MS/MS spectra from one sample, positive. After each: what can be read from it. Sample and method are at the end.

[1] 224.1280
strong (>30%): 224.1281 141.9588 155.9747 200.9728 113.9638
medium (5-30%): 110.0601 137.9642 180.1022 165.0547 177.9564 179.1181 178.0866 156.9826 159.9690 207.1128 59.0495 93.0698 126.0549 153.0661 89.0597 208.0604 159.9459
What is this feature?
Tentative composition C12H18NO3+. A better scan would help confirm this. Some main peaks are unassigned, so the spectrum may be mixed. Eluted at 2.1 min.

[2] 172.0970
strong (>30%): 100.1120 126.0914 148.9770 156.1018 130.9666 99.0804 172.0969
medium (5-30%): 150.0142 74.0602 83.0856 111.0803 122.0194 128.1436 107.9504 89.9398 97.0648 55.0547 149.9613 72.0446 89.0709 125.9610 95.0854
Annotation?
Ion C8H14NO3+, likely [M+H]+ of C8H13NO3; structure open. Eluted at 2.1 min.

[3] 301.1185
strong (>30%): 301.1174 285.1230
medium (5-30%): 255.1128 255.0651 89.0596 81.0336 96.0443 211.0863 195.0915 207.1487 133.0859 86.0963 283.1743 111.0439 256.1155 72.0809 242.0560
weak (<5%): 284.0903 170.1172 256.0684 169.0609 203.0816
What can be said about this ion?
Tentative composition C16H17N2O4+. A better scan would help confirm this. Estimated probability 0.76. Eluted at 2.2 min.
Fragment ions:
301.1174 = precursor
255.1128 = C15H15N2O2+ loss of CH2O2
255.0651 = C15H11O4+ loss of CH6N2
211.0863 = C13H11N2O+ loss of C3H6O3
203.0816 = C11H11N2O2+ loss of C5H6O2
195.0915 = C13H11N2+
169.0609 = C7H9N2O3+
111.0439 = C6H7O2+
96.0443 = C5H6NO+
81.0336 = C5H5O+
72.0809 = C4H10N+

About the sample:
Species: Homo sapiens
MS platform: Q Exactive
Study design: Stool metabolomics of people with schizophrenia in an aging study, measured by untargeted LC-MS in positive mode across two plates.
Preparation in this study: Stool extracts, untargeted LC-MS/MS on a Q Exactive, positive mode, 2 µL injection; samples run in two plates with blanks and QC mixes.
Sample metadata: material: stool; method: positive mode, Q Exactive; clinical group: schizophrenia
Data set: Schizophrenia and aging study
MassIVE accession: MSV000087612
